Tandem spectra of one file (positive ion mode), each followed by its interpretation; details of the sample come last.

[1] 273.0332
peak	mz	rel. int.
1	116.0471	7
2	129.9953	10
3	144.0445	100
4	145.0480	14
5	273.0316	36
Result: Tentative formulas, best first: C13H9N2O3S+ (40% of fragment height). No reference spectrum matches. Eluted at 4.2 min.

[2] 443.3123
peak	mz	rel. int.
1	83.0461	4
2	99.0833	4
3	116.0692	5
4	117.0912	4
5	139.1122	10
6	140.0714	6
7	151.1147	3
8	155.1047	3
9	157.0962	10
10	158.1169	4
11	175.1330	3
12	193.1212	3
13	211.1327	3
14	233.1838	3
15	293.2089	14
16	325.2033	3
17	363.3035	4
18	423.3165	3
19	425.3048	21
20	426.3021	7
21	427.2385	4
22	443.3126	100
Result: Fragments with one fitting formula: 158.1169 C8H16NO2+, 117.0912 C6H13O2+. No formula scored well. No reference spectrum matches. Eluted at 4.3 min.

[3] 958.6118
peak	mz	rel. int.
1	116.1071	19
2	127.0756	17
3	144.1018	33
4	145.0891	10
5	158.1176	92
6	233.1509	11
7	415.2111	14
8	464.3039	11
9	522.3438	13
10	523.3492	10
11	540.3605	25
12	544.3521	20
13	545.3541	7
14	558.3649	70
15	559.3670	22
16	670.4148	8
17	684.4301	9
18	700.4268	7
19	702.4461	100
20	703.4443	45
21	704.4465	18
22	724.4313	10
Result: Fragments with one fitting formula: 158.1176 C8H16NO2+, 144.1018 C7H14NO2+, 127.0756 C7H11O2+, 116.1071 C6H14NO+. No formula scored well. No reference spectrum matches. Eluted at 4.3 min.

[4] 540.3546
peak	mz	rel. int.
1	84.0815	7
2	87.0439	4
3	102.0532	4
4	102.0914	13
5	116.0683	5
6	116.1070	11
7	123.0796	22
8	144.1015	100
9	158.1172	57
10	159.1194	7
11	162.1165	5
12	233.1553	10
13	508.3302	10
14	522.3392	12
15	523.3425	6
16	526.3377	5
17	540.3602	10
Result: Fragments with one fitting formula: 158.1172 C8H16NO2+, 144.1015 C7H14NO2+, 116.1070 C6H14NO+, 102.0914 C5H12NO+. No formula scored well. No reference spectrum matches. Eluted at 4.3 min.

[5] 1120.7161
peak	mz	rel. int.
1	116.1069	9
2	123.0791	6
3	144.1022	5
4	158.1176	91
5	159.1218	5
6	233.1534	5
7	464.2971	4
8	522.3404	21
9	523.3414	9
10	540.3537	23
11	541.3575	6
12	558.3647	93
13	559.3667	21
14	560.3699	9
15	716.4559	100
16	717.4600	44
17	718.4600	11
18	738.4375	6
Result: Fragments with one fitting formula: 158.1176 C8H16NO2+, 116.1069 C6H14NO+. No formula scored well. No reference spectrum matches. Eluted at 4.3 min.

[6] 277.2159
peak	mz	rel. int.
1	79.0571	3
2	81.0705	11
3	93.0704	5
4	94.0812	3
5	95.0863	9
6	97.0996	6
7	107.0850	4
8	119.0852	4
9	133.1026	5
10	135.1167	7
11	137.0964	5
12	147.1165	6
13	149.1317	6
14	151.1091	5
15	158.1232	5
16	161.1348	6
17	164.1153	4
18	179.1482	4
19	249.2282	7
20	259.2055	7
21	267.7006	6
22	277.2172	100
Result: Ion formula C18H29O2+; adduct and structure open. Eluted at 4.4 min.

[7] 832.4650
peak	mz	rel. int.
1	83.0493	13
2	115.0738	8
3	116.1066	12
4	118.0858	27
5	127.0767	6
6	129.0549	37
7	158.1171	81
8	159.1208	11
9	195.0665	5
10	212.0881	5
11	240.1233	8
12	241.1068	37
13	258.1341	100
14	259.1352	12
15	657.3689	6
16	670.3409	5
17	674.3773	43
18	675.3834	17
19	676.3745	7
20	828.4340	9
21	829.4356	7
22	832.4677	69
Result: Fragments with one fitting formula: 158.1171 C8H16NO2+, 129.0549 C6H9O3+, 118.0858 C5H12NO2+, 116.1066 C6H14NO+, 83.0493 C5H7O+. No formula scored well. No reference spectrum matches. Eluted at 4.4 min.

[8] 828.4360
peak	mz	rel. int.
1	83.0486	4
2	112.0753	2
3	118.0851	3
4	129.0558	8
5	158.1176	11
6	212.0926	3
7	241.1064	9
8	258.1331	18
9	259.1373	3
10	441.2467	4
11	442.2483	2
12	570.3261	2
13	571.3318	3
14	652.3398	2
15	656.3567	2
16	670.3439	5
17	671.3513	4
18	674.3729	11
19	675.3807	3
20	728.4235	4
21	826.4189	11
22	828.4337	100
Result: Fragments with one fitting formula: 158.1176 C8H16NO2+, 112.0753 C6H10NO+. No formula scored well. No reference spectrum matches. Eluted at 4.4 min.

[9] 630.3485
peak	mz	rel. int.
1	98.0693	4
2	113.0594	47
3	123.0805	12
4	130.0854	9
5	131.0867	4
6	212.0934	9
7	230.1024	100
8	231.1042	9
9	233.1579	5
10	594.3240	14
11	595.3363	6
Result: Fragments with one fitting formula: 123.0805 C8H11O+, 113.0594 C6H9O2+. No formula scored well. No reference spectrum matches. Eluted at 4.4 min.

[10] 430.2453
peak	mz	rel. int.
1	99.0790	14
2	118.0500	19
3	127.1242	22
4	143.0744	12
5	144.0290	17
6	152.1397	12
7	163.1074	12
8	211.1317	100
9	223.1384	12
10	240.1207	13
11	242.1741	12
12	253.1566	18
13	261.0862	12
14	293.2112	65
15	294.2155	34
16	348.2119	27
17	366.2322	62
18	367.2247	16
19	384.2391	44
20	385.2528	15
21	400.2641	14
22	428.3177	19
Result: Precursor loses CH2O2 to 384.2391. Fragments with one fitting formula: 163.1074 C6H15N2O3+, 144.0290 C5H6NO4+, 118.0500 C4H8NO3+. No formula scored well. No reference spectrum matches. Eluted at 4.5 min.

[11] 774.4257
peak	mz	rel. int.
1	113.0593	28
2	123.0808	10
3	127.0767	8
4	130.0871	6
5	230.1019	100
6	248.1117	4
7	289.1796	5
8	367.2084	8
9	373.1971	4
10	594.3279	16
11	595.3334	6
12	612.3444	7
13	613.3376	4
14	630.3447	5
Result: Fragments with one fitting formula: 123.0808 C8H11O+, 113.0593 C6H9O2+. No formula scored well. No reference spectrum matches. Eluted at 4.6 min.

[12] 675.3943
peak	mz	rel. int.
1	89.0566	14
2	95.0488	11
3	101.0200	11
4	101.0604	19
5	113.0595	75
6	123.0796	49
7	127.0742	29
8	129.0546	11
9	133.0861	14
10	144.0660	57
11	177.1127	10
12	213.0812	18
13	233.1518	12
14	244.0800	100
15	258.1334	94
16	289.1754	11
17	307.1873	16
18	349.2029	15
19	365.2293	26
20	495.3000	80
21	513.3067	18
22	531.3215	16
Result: Fragments with one fitting formula: 133.0861 C6H13O3+, 129.0546 C6H9O3+, 113.0595 C6H9O2+, 95.0488 C6H7O+. No formula scored well. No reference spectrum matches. Eluted at 4.6 min.

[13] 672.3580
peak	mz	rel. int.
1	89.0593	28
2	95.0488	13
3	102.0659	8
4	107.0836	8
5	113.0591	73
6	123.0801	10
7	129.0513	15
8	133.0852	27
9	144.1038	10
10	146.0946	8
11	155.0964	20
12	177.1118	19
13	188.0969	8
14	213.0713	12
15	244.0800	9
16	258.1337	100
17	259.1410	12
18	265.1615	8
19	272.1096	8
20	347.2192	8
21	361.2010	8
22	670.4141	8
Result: Fragments with one fitting formula: 123.0801 C8H11O+, 113.0591 C6H9O2+, 102.0659 C3H8N3O+, 95.0488 C6H7O+, 89.0593 C4H9O2+. Commonly read as 89.0593 (polyethylene glycol unit), though other structures fit. No formula scored well. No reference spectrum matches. Eluted at 4.6 min.

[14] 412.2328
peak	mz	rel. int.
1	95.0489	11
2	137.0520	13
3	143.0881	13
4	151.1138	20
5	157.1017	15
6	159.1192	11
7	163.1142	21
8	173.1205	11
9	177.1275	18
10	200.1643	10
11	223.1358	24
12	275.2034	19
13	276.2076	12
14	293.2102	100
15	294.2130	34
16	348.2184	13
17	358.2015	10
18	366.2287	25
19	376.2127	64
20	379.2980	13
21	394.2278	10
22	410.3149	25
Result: Ion formula probably C21H34NO7+. Eluted at 4.7 min.

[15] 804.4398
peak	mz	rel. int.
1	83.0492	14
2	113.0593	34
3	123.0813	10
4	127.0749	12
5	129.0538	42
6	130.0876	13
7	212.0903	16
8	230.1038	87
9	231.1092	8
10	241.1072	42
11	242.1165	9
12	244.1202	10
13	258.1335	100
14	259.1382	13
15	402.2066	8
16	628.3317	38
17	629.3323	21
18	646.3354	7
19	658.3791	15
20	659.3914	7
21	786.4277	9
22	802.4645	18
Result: Precursor loses C6H10O4 to 658.3791. Fragments with one fitting formula: 127.0749 C7H11O2+, 113.0593 C6H9O2+, 83.0492 C5H7O+. No formula scored well. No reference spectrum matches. Eluted at 4.7 min.

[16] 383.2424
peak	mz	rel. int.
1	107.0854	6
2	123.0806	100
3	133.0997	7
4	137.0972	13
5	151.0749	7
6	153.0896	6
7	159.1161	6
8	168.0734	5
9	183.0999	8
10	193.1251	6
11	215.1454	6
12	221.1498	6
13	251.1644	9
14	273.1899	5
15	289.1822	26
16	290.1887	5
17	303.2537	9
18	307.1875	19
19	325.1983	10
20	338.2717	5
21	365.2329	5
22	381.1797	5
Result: Ion formula probably C21H35O6+. (p = 0.61). Eluted at 4.7 min.
Fragment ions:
- m/z 107.0854 C8H11+
- m/z 123.0806 C8H11O+
- m/z 151.0749 C9H11O2+
- m/z 159.1161 C12H15+
- m/z 251.1644 C15H23O3+ (C6H12O3 lost)
- m/z 365.2329 C21H33O5+ (H2O lost)

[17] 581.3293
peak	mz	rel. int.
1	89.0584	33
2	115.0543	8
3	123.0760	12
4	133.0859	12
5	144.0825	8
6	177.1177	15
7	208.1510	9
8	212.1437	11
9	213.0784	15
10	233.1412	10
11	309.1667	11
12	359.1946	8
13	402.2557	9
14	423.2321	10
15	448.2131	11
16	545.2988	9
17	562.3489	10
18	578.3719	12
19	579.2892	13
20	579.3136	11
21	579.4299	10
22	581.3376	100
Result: Fragments with one fitting formula: 133.0859 C6H13O3+, 115.0543 C9H7+. Commonly read as 133.0859 (polyethylene glycol unit), though other structures fit. No formula scored well. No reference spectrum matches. Eluted at 4.7 min.

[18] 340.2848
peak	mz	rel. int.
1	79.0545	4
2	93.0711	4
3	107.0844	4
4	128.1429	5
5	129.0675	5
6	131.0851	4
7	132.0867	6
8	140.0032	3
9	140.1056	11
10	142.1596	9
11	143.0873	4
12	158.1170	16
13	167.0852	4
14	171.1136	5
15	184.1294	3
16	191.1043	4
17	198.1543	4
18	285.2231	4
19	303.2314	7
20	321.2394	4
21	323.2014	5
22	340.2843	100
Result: Ion formula C20H38NO3+; adduct and structure open. Eluted at 4.7 min.

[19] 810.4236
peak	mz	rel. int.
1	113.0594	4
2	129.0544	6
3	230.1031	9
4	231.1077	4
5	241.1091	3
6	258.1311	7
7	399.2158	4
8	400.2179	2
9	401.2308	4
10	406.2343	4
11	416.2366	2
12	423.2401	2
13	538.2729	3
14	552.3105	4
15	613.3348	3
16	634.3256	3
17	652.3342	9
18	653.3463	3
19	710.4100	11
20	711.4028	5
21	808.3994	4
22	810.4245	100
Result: Fragments with one fitting formula: 129.0544 C6H9O3+, 113.0594 C6H9O2+. No formula scored well. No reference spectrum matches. Eluted at 4.8 min.

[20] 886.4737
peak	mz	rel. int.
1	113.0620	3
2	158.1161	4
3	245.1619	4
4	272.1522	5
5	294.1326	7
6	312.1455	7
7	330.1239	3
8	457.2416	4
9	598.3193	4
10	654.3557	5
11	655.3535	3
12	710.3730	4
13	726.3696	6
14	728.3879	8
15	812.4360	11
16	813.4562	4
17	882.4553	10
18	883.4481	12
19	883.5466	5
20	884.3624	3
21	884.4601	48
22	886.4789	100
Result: No formula scored well. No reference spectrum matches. Eluted at 4.9 min.

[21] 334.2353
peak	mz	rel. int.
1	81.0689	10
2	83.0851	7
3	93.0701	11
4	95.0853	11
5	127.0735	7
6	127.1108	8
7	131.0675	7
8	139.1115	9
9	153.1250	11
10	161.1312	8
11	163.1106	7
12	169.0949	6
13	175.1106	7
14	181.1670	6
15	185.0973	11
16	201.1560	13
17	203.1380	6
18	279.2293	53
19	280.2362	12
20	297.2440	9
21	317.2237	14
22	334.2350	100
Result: Fragments with one fitting formula: 139.1115 C9H15O+, 95.0853 C7H11+, 93.0701 C7H9+, 83.0851 C6H11+. No formula scored well. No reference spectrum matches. Eluted at 4.9 min.

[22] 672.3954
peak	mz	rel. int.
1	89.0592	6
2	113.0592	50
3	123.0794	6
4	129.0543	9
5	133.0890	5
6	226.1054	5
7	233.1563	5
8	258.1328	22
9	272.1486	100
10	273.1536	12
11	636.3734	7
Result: Ion formula probably C34H58NO12+. (p = 0.50). Eluted at 4.9 min.
Fragment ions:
- m/z 89.0592 C4H9O2+
- m/z 113.0592 C6H9O2+
- m/z 123.0794 C8H11O+
- m/z 129.0543 C6H9O3+
- m/z 258.1328 C12H20NO5+
- m/z 272.1486 C13H22NO5+
- m/z 636.3734 C34H54NO10+ (2 H2O lost)

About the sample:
Species: Homo sapiens
MS platform: maXis impact HD
Preparation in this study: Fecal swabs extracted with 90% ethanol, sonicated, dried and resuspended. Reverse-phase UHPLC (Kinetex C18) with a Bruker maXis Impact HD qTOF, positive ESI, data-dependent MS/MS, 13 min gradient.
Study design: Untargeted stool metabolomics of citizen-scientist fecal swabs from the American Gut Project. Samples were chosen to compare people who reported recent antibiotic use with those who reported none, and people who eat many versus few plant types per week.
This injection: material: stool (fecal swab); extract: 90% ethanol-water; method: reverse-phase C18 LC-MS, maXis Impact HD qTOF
Dataset: American Gut Phase 1 - Metabolomics
Keywords: human, stool, fecal, metabolome
